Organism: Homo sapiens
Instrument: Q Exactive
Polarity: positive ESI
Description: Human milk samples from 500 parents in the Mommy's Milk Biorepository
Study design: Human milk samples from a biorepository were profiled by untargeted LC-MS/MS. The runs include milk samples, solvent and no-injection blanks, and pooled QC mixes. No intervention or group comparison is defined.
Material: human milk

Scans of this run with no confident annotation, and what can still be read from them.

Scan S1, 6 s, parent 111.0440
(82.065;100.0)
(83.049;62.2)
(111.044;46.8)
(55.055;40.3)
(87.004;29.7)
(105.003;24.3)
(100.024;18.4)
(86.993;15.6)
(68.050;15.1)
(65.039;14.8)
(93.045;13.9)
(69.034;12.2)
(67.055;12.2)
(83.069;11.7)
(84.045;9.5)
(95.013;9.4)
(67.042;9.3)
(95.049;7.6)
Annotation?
Ion C6H7O2+, likely [M+H]+ of C6H6O2; structure open.

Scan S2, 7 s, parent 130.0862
(130.086;100.0) = precursor
(84.081;70.4) = C5H10N+ loss of CH2O2
(107.951;64.2)
(112.076;53.6) = C6H10NO+ loss of H2O
(89.940;51.6)
(83.049;49.2) = C5H7O+ loss of CH5NO
(84.044;45.9) = C4H6NO+ loss of C2H6O
(88.953;42.4)
(113.964;42.3)
(71.930;38.3)
(97.008;35.9)
(87.004;31.1)
(67.055;29.5) = C5H7+ loss of CH5NO2
(125.961;29.5)
(57.034;24.5) = C3H5O+ loss of C3H7NO
(102.091;23.7) = C5H12NO+ loss of CO
(55.055;23.2) = C4H7+ loss of C2H5NO2
(95.049;22.3) = C6H7O+ loss of H2O + NH3
What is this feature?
Ion C6H12NO2+, likely [M+H]+ of C6H11NO2; structure open. Estimated probability 0.82.

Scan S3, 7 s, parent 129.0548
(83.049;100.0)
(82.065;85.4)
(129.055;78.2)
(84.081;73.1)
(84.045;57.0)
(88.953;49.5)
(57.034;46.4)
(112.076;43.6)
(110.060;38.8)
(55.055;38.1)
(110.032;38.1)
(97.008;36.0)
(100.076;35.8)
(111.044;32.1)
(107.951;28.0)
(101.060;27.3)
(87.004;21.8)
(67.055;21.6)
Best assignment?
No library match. No confident formula. Mass differences fit H2O to 111.044, CO to 101.060, CH2O2 to 83.049, C2H2O3 to 55.055. Fragments with one fitting formula: 111.044 C6H7O2+, 101.060 C5H9O2+, 84.045 C4H6NO+, 83.049 C5H7O+, 67.055 C5H7+, 57.034 C3H5O+, 55.055 C4H7+.

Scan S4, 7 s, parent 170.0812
(126.055;100.0) = C6H8NO2+ loss of C2H4O
(100.112;83.0)
(127.039;68.9) = C6H7O3+ loss of C2H5N
(148.977;53.2)
(130.967;52.6)
(138.055;41.0) = C7H8NO2+ loss of CH4O
(109.101;31.2)
(67.055;31.1) = C5H7+
(111.044;30.7) = C6H7O2+ loss of C2H5NO
(84.960;28.3)
(98.060;25.1) = C5H8NO+ loss of C3H4O2
(149.941;22.7)
(83.049;20.3) = C5H7O+ loss of C3H5NO2
(109.028;18.1) = C6H5O2+ loss of C2H7NO
(126.091;17.5) = C7H12NO+ loss of CO2
(95.049;16.9) = C6H7O+ loss of C2H5NO2
(131.930;16.9)
(107.950;15.8)
Best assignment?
Ion formula probably C8H12NO3+. This scan alone may not settle the call. Estimated probability 0.80.

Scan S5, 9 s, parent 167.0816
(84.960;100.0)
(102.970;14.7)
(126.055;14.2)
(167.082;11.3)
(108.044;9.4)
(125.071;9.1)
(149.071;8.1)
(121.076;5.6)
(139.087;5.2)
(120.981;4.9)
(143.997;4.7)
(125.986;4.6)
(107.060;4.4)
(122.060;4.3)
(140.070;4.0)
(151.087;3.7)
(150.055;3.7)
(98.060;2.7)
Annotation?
Ion C8H11N2O2+, likely [M+H]+ of C8H10N2O2; structure open. Some main peaks are unassigned, so the spectrum may be mixed.

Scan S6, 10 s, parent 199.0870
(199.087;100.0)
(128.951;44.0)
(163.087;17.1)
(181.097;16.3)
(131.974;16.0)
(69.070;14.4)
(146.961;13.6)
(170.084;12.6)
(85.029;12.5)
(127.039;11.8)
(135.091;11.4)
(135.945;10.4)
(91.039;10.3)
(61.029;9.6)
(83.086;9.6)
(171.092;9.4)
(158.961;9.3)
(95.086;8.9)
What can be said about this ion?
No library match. No confident formula. Mass differences fit CO to 171.092. Fragments with one fitting formula: 171.092 C11H11N2+, 135.091 C8H11N2+, 95.086 C7H11+, 83.086 C6H11+, 69.070 C5H9+.

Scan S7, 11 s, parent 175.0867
(175.087;100.0) = precursor
(80.050;86.6) = C5H6N+ loss of C5H5NO
(81.034;31.4) = C5H5O+ loss of C5H6N2
(128.951;30.3)
(148.076;27.3) = C9H10NO+ loss of HCN
(108.044;24.5) = C6H6NO+ loss of C4H5N
(158.081;23.8)
(125.003;17.5)
(135.946;17.0)
(126.055;15.7)
(83.049;15.6) = C5H7O+ loss of C5H4N2
(111.044;15.3)
(68.050;12.8) = C4H6N+
(141.091;12.4)
(146.962;11.5)
(149.023;10.9)
(55.935;10.7)
(97.065;10.3) = C6H9O+ loss of C4H2N2
Best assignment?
Ion formula probably C10H11N2O+. Estimated probability 0.81.

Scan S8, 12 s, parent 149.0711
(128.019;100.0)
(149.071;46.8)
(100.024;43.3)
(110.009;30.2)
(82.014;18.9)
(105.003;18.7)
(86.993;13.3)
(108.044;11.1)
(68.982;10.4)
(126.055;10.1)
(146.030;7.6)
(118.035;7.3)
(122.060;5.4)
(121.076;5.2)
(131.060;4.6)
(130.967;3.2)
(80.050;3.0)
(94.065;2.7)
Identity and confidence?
The ion is C8H9N2O+. This scan alone may not settle the call. Some main peaks are unassigned, so the spectrum may be mixed.

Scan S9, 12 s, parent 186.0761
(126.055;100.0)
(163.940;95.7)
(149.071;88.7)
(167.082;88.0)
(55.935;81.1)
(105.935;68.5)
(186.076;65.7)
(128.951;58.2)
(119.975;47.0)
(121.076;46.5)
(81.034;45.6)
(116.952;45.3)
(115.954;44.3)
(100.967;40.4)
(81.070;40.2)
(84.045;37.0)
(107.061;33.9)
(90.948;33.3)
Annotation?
The ion is C8H12NO4+. This scan alone may not settle the call. Some main peaks are unassigned, so the spectrum may be mixed.

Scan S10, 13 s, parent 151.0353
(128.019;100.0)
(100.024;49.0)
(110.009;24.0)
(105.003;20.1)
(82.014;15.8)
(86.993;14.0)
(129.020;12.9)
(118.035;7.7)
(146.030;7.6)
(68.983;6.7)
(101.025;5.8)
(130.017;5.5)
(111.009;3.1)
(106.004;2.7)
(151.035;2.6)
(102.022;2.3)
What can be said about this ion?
Reads as magnesium adduct ion (MgC5H7N2O2+). Estimated probability 0.79.

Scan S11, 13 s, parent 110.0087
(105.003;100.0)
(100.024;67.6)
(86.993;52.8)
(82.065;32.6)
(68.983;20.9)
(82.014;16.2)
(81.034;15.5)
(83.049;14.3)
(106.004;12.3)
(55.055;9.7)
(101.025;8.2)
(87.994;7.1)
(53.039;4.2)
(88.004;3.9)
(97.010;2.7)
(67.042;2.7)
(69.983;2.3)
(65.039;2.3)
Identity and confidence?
Reads as magnesium adduct ion (MgC3H4NO2+). Estimated probability 0.96.

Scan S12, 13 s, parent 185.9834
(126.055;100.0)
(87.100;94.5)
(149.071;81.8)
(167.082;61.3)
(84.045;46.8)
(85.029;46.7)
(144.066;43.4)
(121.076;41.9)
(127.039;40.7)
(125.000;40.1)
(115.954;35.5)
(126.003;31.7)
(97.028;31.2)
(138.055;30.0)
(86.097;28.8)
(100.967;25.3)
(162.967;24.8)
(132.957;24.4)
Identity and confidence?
Reads as inorganic or metal-containing ion. This scan alone may not settle the call. Estimated probability 0.78.

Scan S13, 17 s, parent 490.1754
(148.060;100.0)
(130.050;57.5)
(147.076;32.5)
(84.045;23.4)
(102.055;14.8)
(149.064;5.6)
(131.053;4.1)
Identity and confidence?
Reads as magnesium adduct ion (MgC17H30N4O11+). Estimated probability 0.56.

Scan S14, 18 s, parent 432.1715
(90.055;100.0)
(145.050;49.6) = C6H9O4+
(163.060;48.5) = C6H11O5+
(85.029;43.0) = C4H5O2+
(127.039;27.4) = C6H7O3+
(91.039;25.8) = C3H7O3+
(97.028;18.2) = C5H5O2+
(61.029;8.9) = C2H5O2+
(73.029;3.8)
(91.058;3.6)
(146.053;3.1)
(164.063;3.0)
(325.113;2.9)
(103.039;2.8)
What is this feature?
Ion formula probably C15H30NO13+. Estimated probability 0.58.

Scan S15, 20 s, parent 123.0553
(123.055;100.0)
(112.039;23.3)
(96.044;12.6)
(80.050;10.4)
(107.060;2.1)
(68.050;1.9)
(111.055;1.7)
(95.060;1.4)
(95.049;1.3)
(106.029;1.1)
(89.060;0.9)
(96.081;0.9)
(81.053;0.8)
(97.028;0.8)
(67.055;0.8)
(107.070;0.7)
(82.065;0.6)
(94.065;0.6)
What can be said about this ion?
Ion C6H7N2O+, likely [M+H]+ of C6H6N2O; structure open.

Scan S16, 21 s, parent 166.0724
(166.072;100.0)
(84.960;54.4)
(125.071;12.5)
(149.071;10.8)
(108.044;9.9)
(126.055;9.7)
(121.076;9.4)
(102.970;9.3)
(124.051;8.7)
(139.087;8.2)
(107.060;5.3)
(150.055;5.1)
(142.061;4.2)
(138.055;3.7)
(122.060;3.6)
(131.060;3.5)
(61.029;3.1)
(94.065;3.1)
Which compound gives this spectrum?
The ion is C6H8N5O+. This scan alone may not settle the call.

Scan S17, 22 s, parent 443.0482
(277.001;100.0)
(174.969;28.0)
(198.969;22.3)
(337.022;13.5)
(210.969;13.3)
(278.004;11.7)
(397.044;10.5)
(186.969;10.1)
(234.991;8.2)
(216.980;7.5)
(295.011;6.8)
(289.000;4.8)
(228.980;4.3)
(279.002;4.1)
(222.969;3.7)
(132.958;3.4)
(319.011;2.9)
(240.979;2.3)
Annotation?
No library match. No confident formula. Mass differences fit CH2O2 to 397.044.

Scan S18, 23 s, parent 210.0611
(129.018;100.0) = C5H5O4+ loss of CH7NO3
(157.013;42.0) = C6H5O5+ loss of 2 H2O + NH3
(147.029;34.8) = C5H7O5+ loss of CH5NO2
(139.003;26.1)
(175.024;14.2) = C6H7O6+ loss of H2O + NH3
(97.029;7.0) = C5H5O2+
(111.008;6.2) = C5H3O3+ loss of CH9NO4
(111.044;4.9)
(80.050;4.8)
(194.081;4.6)
(122.060;4.6)
(191.039;4.4)
(130.022;4.0)
(85.029;3.8)
(164.071;3.4)
(193.098;3.4)
(81.034;2.9)
(168.066;2.9)
Best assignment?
Likely Citric acid, O=C(O)CC(O)(CC(=O)O)C(=O)O (C6H8O7, [M+NH4]+). Likely class: Carboxylic acids and derivatives. Estimated probability 0.89.
Possible structures for C6H8O7 [M+NH4]+ (probability): Citric acid, O=C(O)CC(O)(CC(=O)O)C(=O)O: 0.89 | other: 0.11

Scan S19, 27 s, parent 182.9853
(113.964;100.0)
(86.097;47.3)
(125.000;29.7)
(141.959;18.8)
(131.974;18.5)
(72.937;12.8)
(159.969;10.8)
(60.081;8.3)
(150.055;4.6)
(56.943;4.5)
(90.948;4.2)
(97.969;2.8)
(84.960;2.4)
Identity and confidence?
Reads as inorganic or metal-containing ion. Estimated probability 0.80.

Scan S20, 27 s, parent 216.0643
(81.034;100.0) = C5H5O+
(80.050;40.9) = C5H6N+
(175.087;29.1)
(216.066;25.9) = precursor
(155.070;23.9)
(189.102;23.0)
(173.081;19.9)
(111.044;18.6) = C6H7O2+
(199.087;17.3)
(62.061;12.4) = C2H8NO+
(188.070;11.6)
(116.107;11.2)
(160.076;9.9)
(108.044;8.8) = C6H6NO+
(94.065;8.5) = C6H8N+
(82.037;8.2)
(132.081;7.3) = C9H10N+ loss of CHNaO3
(95.086;6.7) = C7H11+
What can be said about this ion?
Ion formula probably C10H11NNaO3+. Another ion of the same compound would help confirm this. Estimated probability 0.70.

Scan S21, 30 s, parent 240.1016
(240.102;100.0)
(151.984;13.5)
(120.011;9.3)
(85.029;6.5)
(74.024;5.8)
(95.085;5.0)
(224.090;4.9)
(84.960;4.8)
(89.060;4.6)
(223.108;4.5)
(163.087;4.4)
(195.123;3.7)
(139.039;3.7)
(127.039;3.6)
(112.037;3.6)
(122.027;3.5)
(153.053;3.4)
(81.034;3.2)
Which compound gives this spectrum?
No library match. No confident formula. Fragments with one fitting formula: 89.060 C4H9O2+, 85.029 C4H5O2+, 81.034 C5H5O+, 74.024 C2H4NO2+.

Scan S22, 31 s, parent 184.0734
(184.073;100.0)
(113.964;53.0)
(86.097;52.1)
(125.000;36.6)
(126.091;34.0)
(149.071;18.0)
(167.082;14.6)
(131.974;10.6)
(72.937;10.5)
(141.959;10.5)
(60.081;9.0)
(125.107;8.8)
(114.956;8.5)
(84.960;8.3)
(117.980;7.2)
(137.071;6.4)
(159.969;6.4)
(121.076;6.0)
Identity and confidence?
The ion is C5H15NO4P+.

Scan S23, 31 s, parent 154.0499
(108.044;100.0) = C6H6NO+ loss of CH2O2
(126.055;81.2) = C6H8NO2+ loss of CO
(125.071;23.0)
(80.050;19.3) = C5H6N+ loss of C2H2O3
(136.076;17.7)
(81.034;10.7) = C5H5O+ loss of C2H3NO2
(108.081;10.6)
(154.050;10.4) = precursor
(107.060;9.6)
(109.029;7.7) = C6H5O2+ loss of CH3NO
(109.048;7.1)
(98.060;7.0) = C5H8NO+ loss of C2O2
(67.055;6.2) = C5H7+ loss of C2HNO3
(58.066;5.8)
(127.058;5.6)
(68.050;5.4) = C4H6N+ loss of C3H2O3
(59.073;5.4)
(83.049;5.0) = C5H7O+ loss of C2HNO2
What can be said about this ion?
Ion C7H8NO3+, likely [M+H]+ of C7H7NO3; structure open. Estimated probability 0.81.

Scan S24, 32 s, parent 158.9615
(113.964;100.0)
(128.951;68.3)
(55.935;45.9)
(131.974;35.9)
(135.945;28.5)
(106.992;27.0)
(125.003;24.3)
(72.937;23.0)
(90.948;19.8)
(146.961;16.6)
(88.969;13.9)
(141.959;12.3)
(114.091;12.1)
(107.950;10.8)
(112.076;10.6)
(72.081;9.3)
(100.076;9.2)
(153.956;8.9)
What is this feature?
Reads as inorganic or metal-containing ion. Estimated probability 0.80.

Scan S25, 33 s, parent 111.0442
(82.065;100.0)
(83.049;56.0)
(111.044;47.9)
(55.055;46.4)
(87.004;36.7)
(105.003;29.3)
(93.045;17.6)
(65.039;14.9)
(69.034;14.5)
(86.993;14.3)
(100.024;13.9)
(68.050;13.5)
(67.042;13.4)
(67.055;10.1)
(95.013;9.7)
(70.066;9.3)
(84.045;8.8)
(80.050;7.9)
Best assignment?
Ion C6H7O2+, likely [M+H]+ of C6H6O2; structure open.
